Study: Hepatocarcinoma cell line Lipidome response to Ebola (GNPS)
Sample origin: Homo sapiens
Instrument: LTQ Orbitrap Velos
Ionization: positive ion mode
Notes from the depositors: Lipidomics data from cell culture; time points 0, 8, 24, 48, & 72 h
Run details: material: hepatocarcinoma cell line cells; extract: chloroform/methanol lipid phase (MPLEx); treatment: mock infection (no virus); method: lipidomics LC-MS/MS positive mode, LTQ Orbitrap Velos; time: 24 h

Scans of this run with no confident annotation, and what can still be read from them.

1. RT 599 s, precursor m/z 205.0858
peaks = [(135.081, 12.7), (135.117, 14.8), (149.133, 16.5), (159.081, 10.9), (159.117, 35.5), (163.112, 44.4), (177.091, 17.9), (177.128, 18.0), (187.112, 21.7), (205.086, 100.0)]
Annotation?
Ion formula probably C12H13O3+. A better scan would help confirm this.

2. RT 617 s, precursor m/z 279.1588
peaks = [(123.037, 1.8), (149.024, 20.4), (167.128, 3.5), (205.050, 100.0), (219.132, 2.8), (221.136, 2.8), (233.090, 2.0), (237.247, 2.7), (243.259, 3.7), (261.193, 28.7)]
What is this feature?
Ion formula probably C16H23O4+. Some main peaks are unassigned, so the spectrum may be mixed.

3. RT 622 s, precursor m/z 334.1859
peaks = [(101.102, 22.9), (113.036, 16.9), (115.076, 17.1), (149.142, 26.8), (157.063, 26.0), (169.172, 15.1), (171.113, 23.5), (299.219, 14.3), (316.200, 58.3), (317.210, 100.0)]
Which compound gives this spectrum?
Ion formula probably C15H28NO7+. A better scan would help confirm this. Some main peaks are unassigned, so the spectrum may be mixed.

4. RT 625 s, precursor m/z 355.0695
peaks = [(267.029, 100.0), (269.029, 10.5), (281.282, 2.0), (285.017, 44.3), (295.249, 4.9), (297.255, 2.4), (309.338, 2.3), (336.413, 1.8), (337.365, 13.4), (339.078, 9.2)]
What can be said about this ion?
Likely siloxane background ion. A better scan would help confirm this.

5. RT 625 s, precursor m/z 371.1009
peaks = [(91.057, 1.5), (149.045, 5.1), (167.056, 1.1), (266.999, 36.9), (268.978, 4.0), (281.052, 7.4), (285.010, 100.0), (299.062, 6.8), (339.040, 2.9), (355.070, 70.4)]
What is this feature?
Likely siloxane background ion. A better scan would help confirm this.

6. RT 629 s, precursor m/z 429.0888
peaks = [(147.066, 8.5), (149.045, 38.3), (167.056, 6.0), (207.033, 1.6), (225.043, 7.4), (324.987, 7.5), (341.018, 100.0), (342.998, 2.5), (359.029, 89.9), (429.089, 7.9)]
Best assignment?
Likely siloxane background ion.

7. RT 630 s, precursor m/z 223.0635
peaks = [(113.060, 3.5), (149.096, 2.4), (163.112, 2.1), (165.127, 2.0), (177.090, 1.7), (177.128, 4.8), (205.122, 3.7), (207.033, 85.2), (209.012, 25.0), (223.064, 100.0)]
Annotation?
Likely siloxane background ion.

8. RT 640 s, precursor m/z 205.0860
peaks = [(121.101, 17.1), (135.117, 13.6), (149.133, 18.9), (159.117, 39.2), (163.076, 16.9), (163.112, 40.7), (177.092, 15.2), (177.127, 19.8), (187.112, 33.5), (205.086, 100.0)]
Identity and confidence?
Ion formula probably C12H13O3+. A better scan would help confirm this.

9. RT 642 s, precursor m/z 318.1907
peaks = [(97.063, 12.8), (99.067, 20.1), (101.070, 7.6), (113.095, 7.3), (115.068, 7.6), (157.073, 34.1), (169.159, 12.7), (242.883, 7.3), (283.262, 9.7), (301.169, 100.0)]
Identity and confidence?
Ion formula C15H28NO6+; adduct and structure open. A better scan would help confirm this.

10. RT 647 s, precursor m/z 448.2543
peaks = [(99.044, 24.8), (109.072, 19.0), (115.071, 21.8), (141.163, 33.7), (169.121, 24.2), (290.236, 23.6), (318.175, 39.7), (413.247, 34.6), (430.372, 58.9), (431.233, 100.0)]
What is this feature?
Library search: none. Formula: undetermined. By mass alone: 99.044 C5H7O2+.

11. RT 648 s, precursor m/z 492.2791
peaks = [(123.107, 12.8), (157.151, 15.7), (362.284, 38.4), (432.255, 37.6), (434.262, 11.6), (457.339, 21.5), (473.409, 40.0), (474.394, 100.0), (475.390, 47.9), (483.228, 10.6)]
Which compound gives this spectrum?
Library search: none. Formula: undetermined.

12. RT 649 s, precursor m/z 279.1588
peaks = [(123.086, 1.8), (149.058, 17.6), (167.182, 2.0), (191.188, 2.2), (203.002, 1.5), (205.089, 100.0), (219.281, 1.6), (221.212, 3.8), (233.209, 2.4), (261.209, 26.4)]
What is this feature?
Ion formula C16H23O4+; adduct and structure open. A better scan would help confirm this. Some main peaks are unassigned, so the spectrum may be mixed.

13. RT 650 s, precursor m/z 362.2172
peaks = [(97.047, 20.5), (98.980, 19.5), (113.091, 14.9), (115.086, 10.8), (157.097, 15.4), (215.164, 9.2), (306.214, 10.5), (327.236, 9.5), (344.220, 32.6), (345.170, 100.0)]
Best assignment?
Ion formula C17H32NO7+; adduct and structure open. A better scan would help confirm this. Some main peaks are unassigned, so the spectrum may be mixed.

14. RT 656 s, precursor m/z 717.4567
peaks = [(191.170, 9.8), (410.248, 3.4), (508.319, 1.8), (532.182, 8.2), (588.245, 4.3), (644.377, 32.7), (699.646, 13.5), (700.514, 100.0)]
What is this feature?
Ion formula probably C42H61N4O6+. Another ion of the same compound would help confirm this. Some main peaks are unassigned, so the spectrum may be mixed.

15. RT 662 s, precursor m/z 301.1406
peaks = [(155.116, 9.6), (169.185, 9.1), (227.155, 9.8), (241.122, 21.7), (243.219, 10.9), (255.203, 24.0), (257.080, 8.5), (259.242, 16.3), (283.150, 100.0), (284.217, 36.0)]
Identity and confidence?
Ion formula probably C16H22NaO4+. Some main peaks are unassigned, so the spectrum may be mixed.

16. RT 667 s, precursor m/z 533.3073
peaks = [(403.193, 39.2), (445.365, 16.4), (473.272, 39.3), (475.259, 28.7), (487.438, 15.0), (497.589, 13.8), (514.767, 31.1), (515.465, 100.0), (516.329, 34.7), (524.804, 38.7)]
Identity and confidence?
Ion formula probably C28H46NaO8+. A better scan would help confirm this. Some main peaks are unassigned, so the spectrum may be mixed.

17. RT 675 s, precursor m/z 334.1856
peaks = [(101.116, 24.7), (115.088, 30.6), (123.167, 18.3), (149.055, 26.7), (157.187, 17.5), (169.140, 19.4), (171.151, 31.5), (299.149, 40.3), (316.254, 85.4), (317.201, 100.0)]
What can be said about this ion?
Ion formula probably C15H28NO7+. A better scan would help confirm this. Some main peaks are unassigned, so the spectrum may be mixed.

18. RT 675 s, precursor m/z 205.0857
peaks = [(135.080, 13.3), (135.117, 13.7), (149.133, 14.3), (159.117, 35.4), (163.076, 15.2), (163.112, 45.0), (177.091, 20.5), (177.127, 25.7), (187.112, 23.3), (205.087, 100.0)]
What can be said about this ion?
Ion formula C12H13O3+; adduct and structure open. A better scan would help confirm this.

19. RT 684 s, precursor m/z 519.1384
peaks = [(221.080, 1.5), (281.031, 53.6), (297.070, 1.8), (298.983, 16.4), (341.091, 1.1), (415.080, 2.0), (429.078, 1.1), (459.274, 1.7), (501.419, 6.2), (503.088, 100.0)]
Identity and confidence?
Likely siloxane background ion. A better scan would help confirm this.

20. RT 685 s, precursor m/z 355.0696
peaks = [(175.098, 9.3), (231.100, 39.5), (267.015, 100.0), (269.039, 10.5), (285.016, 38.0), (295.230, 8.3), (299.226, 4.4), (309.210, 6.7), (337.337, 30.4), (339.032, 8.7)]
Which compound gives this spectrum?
Likely siloxane background ion. A better scan would help confirm this.

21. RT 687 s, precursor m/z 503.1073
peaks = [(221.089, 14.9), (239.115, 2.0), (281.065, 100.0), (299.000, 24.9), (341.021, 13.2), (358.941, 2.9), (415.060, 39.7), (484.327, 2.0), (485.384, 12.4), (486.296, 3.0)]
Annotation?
Likely siloxane background ion. A better scan would help confirm this.

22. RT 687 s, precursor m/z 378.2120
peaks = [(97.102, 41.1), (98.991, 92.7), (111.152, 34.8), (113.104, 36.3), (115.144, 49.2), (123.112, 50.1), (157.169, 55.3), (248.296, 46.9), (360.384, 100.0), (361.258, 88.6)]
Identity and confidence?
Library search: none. Formula: undetermined. By mass alone: 97.102 C7H13+.

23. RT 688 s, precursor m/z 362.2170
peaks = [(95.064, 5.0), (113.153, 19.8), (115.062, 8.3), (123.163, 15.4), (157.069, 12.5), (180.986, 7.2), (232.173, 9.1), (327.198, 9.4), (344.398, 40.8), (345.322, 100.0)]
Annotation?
Ion formula C17H32NO7+; adduct and structure open. A better scan would help confirm this. Some main peaks are unassigned, so the spectrum may be mixed.

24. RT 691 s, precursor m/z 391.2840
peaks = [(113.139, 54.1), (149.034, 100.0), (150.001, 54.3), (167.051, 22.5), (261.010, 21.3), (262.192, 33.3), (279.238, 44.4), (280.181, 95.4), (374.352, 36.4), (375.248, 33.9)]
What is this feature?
Ion formula probably C24H39O4+. A better scan would help confirm this. Some main peaks are unassigned, so the spectrum may be mixed.

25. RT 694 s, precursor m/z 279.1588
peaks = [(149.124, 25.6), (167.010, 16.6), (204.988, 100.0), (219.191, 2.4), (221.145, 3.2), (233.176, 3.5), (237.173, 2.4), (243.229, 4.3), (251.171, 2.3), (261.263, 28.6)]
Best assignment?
Ion formula C16H23O4+; adduct and structure open. A better scan would help confirm this. Some main peaks are unassigned, so the spectrum may be mixed.

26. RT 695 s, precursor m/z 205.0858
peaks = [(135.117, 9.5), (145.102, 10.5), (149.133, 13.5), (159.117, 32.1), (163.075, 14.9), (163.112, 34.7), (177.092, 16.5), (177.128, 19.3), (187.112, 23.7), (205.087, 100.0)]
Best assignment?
Ion formula probably C12H13O3+. A better scan would help confirm this.

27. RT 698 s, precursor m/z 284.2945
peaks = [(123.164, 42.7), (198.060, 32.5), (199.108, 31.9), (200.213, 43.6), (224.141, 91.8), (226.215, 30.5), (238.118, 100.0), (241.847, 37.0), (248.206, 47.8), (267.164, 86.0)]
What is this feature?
Ion formula probably C18H38NO+.

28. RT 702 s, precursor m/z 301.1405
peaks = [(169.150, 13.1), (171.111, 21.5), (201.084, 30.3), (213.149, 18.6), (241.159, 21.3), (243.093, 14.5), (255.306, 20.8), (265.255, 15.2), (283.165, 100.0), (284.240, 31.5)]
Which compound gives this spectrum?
Ion formula probably C16H22NaO4+. Some main peaks are unassigned, so the spectrum may be mixed.

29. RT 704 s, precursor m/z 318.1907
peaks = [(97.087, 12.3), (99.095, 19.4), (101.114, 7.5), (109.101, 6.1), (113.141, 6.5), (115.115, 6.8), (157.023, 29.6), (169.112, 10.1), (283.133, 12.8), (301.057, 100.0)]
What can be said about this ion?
Ion formula C15H28NO6+; adduct and structure open. A better scan would help confirm this. Some main peaks are unassigned, so the spectrum may be mixed.

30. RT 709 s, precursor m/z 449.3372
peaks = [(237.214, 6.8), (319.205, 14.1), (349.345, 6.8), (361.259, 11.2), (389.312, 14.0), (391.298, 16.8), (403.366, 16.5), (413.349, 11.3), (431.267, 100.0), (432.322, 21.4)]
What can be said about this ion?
Ion formula probably C26H45N2O4+. A better scan would help confirm this. Some main peaks are unassigned, so the spectrum may be mixed.
